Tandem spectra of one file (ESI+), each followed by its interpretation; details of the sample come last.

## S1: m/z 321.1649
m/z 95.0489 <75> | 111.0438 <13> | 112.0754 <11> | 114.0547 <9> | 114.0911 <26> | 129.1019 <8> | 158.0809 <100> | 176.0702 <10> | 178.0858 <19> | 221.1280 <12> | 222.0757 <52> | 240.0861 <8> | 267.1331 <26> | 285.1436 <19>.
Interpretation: Likely formula C13H24N2O7 ([M+H]+, ion C13H25N2O7+). Retention 29 s.
Peak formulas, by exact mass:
  m/z 95.0489 C6H7O+
  m/z 111.0438 C6H7O2+
  m/z 112.0754 C6H10NO+
  m/z 114.0547 C5H8NO2+
  m/z 114.0911 C6H12NO+
  m/z 129.1019 C6H13N2O+
  m/z 158.0809 C7H12NO3+
  m/z 176.0702 C10H10NO2+
  m/z 178.0858 C10H12NO2+
  m/z 221.1280 C12H17N2O2+
  m/z 222.0757 C11H12NO4+ loss of C2H13NO3
  m/z 240.0861 C11H14NO5+ loss of C2H11NO2
  m/z 267.1331 C13H19N2O4+ loss of 3 H2O
  m/z 285.1436 C13H21N2O5+ loss of 2 H2O

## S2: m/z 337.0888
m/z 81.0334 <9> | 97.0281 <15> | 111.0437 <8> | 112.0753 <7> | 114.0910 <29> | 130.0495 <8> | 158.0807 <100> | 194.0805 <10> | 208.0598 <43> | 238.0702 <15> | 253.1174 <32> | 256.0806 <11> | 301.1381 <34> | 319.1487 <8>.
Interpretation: Small ions: 158.0807 C7H12NO3+, 130.0495 C5H8NO3+, 114.0910 C6H12NO+, 112.0753 C6H10NO+, 111.0437 C6H7O2+, 97.0281 C5H5O2+, 81.0334 C5H5O+. Retention 21 s.

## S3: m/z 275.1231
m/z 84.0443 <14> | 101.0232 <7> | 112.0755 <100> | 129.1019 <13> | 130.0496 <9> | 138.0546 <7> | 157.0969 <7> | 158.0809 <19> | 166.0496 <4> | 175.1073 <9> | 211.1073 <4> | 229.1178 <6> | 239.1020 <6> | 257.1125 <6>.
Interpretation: [M+H]+ of C11H18N2O6, probably CCNC(=O)CCC(NC(=O)CCC(=O)O)C(=O)O. Retention 30 s.
Peak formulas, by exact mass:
  m/z 84.0443 C4H6NO+
  m/z 101.0232 C4H5O3+ (*C(=O)CCC(=O)O)
  m/z 112.0755 C6H10NO+
  m/z 129.1019 C6H13N2O+
  m/z 130.0496 C5H8NO3+
  m/z 138.0546 C7H8NO2+
  m/z 157.0969 C7H13N2O2+
  m/z 158.0809 C7H12NO3+ (*C(CCC(=O)NCC)C(=O)O)
  m/z 166.0496 C8H8NO3+
  m/z 175.1073 C7H15N2O3+ (*NC(CCC(=O)NCC)C(=O)O)
  m/z 211.1073 C10H15N2O3+ loss of CH2O2 + H2O
  m/z 229.1178 C10H17N2O4+ loss of CH2O2
  m/z 239.1020 C11H15N2O4+ loss of 2 H2O
  m/z 257.1125 C11H17N2O5+ loss of H2O
Possible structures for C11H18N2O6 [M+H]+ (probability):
  76% CCNC(=O)CCC(NC(=O)CCC(=O)O)C(=O)O
  24% other

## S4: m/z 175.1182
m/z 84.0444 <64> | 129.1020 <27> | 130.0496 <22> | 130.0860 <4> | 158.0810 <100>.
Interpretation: Tentative composition C6H15N4O2+. A better scan would help confirm this. Retention 22 s.

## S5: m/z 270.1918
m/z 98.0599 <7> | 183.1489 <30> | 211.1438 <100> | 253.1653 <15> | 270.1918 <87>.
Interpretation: [M+H]+ of C12H23N5O2; a weak lead is cyclo(L-Leu-Arg), CC(C)CC1NC(=O)C(CCCNC(=N)N)NC1=O or something close to it. Retention 52 s.
Peak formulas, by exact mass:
  m/z 98.0599 C5H8NO+
  m/z 183.1489 C10H19N2O+ loss of C2H5N3O
  m/z 211.1438 C11H19N2O2+ loss of CH5N3
  m/z 253.1653 C12H21N4O2+ loss of NH3
  m/z 270.1918 precursor
Possible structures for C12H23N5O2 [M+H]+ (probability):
  36% cyclo(L-Leu-Arg), CC(C)CC1NC(=O)C(CCCNC(=N)N)NC1=O
  8% CCC(C)C1NC(=O)C(CCCNC(=N)N)NC1=O (in silico)
  56% other

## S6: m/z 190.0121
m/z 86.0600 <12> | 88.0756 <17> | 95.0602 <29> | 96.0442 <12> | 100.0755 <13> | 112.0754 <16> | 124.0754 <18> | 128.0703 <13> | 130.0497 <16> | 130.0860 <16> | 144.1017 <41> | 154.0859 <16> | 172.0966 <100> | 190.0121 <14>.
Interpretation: Unassigned. Retention 22 s.

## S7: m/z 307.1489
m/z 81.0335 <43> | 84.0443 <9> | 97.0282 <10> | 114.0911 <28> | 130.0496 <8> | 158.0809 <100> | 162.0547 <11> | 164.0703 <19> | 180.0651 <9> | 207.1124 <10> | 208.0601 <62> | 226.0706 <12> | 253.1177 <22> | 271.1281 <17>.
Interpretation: Tentative composition C12H23N2O7+. Likely class: Carboxylic acids and derivatives. Retention 23 s.
Peak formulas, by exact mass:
  m/z 81.0335 C5H5O+
  m/z 84.0443 C4H6NO+
  m/z 97.0282 C5H5O2+
  m/z 114.0911 C6H12NO+
  m/z 130.0496 C5H8NO3+
  m/z 158.0809 C7H12NO3+
  m/z 162.0547 C9H8NO2+
  m/z 164.0703 C9H10NO2+
  m/z 180.0651 C9H10NO3+
  m/z 207.1124 C11H15N2O2+
  m/z 208.0601 C10H10NO4+ loss of C2H13NO3
  m/z 226.0706 C10H12NO5+ loss of C2H11NO2
  m/z 253.1177 C12H17N2O4+ loss of 3 H2O
  m/z 271.1281 C12H19N2O5+ loss of 2 H2O

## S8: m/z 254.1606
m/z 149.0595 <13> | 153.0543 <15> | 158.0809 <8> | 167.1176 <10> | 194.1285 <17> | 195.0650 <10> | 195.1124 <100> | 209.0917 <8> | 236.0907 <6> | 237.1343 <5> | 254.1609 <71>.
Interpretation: [M+H]+ of C11H19N5O2; a weak lead is Verpacamide A, NC(N)=NCCCC1NC(=O)C2CCCN2C1=O or something close to it. Likely class: Carboxylic acids and derivatives. Retention 28 s.
Peak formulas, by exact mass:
  m/z 167.1176 C9H15N2O+ loss of C2H5N3O
  m/z 194.1285 C10H16N3O+ loss of CH4N2O
  m/z 195.1124 C10H15N2O2+ loss of CH5N3
  m/z 237.1343 C11H17N4O2+ loss of NH3
  m/z 254.1609 precursor
Possible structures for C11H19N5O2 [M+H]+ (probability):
  56% Verpacamide A, NC(N)=NCCCC1NC(=O)C2CCCN2C1=O
  44% other

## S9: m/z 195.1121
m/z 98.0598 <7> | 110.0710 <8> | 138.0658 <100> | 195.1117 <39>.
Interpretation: Tentative composition C10H15N2O2+. A better scan would help confirm this. Retention 42 s.

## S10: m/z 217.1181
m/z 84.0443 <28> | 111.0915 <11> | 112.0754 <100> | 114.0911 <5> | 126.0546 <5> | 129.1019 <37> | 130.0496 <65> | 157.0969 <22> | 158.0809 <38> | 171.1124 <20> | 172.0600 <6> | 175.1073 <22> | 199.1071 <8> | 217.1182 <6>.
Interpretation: Tentatively N-acetyltheanine, CCNC(=O)CCC(NC(C)=O)C(=O)O (C9H16N2O4, [M+H]+). Likely class: Carboxylic acids and derivatives. Retention 29 s.
Peak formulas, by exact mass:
  m/z 84.0443 C4H6NO+
  m/z 111.0915 C6H11N2+
  m/z 112.0754 C6H10NO+
  m/z 114.0911 C6H12NO+
  m/z 126.0546 C6H8NO2+ loss of C3H9NO2
  m/z 129.1019 C6H13N2O+ loss of C3H4O3
  m/z 130.0496 C5H8NO3+ loss of C4H9NO
  m/z 157.0969 C7H13N2O2+ loss of C2H4O2
  m/z 158.0809 C7H12NO3+ loss of C2H5NO
  m/z 171.1124 C8H15N2O2+ loss of CH2O2
  m/z 172.0600 C7H10NO4+ loss of C2H7N
  m/z 175.1073 C7H15N2O3+ loss of C2H2O
  m/z 199.1071 C9H15N2O3+ loss of H2O
  m/z 217.1182 precursor
Possible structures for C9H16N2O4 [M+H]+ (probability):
  52% N-acetyltheanine, CCNC(=O)CCC(NC(C)=O)C(=O)O
  48% other

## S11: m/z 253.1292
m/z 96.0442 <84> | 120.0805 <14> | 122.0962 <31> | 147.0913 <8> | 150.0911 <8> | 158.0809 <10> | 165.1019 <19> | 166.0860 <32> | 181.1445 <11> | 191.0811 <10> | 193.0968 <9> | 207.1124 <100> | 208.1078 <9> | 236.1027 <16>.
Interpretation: Likely formula C11H16N4O3 ([M+H]+, ion C11H17N4O3+). Retention 38 s.
Peak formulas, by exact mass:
  m/z 96.0442 C5H6NO+
  m/z 120.0805 C8H10N+
  m/z 122.0962 C8H12N+
  m/z 147.0913 C9H11N2+
  m/z 150.0911 C9H12NO+
  m/z 158.0809 C7H12NO3+ loss of C4H5N3
  m/z 165.1019 C9H13N2O+ loss of C2H4N2O2
  m/z 166.0860 C9H12NO2+ loss of C2H5N3O
  m/z 181.1445 C9H17N4+ loss of C2O3
  m/z 191.0811 C10H11N2O2+ loss of CH6N2O
  m/z 193.0968 C10H13N2O2+ loss of CH4N2O
  m/z 208.1078 C10H14N3O2+ loss of CH3NO
  m/z 236.1027 C11H14N3O3+ loss of NH3

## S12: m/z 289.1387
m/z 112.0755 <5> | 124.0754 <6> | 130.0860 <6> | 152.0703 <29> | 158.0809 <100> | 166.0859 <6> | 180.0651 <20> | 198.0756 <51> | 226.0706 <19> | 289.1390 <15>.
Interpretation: Tentative composition C12H21N2O6+. Another ion of the same compound would help confirm this. Retention 26 s.
Peak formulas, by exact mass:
  m/z 112.0755 C6H10NO+
  m/z 124.0754 C7H10NO+
  m/z 130.0860 C6H12NO2+
  m/z 152.0703 C8H10NO2+
  m/z 158.0809 C7H12NO3+
  m/z 166.0859 C9H12NO2+
  m/z 180.0651 C9H10NO3+
  m/z 198.0756 C9H12NO4+ loss of C3H9NO2
  m/z 226.0706 C10H12NO5+ loss of C2H9NO
  m/z 289.1390 precursor

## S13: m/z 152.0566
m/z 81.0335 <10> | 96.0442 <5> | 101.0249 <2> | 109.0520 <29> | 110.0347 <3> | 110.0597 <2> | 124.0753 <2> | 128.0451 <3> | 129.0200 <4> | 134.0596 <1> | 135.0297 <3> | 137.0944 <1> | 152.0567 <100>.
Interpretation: The ion is C5H6N5O+. Retention 27 s.

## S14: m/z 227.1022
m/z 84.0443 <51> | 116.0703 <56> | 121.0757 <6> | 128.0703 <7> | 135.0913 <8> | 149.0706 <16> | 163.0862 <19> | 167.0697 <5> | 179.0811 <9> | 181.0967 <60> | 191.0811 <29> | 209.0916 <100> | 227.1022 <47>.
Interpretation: [M+H]+ of C10H14N2O4; a weak lead is PyroGlu-Pro, O=C1CCC(C(=O)N2CCCC2C(=O)O)N1 or something close to it. Likely class: Carboxylic acids and derivatives. Retention 32 s.
Peak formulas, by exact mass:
  m/z 84.0443 C4H6NO+
  m/z 116.0703 C5H10NO2+
  m/z 121.0757 C7H9N2+
  m/z 128.0703 C6H10NO2+ loss of C4H5NO2
  m/z 135.0913 C8H11N2+ loss of C2H4O4
  m/z 149.0706 C8H9N2O+ loss of C2H6O3
  m/z 163.0862 C9H11N2O+ loss of CH2O2 + H2O
  m/z 167.0697 C9H11O3+ loss of CH4N2O
  m/z 179.0811 C9H11N2O2+ loss of CH4O2
  m/z 181.0967 C9H13N2O2+ loss of CH2O2
  m/z 191.0811 C10H11N2O2+ loss of 2 H2O
  m/z 209.0916 C10H13N2O3+ loss of H2O
  m/z 227.1022 precursor
Possible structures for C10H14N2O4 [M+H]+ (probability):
  51% PyroGlu-Pro, O=C1CCC(C(=O)N2CCCC2C(=O)O)N1
  5% CC1=NC(C(=O)N2CCCC2C(=O)O)CO1
  3% Cyclo(Pro-Glu), O=C(O)CCC1NC(=O)C2CCCN2C1=O
  41% other

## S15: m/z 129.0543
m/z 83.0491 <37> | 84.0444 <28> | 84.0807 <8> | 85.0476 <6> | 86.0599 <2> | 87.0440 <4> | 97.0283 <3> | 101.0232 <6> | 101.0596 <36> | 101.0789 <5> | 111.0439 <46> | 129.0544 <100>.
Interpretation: Neutral losses: H2O to 111.0439, CO to 101.0596, C2H4 to 101.0232, CH2O2 to 83.0491. Small ions: 111.0439 C6H7O2+, 101.0596 C5H9O2+, 101.0232 C4H5O3+, 97.0283 C5H5O2+, 87.0440 C4H7O2+, 84.0444 C4H6NO+, 83.0491 C5H7O+. Often a marker: 84.0444 (glutamate or glutamine fragment); isomers are possible. Retention 55 s.

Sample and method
Instrument: Q Exactive
Preparation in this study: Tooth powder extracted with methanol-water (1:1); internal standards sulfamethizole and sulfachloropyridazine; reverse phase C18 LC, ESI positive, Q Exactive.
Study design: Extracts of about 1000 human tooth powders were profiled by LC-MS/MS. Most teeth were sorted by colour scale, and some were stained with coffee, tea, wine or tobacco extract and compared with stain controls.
Sample metadata: material: tea stain extract; run type: standard; method: C18 reverse phase, ESI positive, Q Exactive; extract: methanol-water (1:1)
Dataset: phase2 1000 teeth
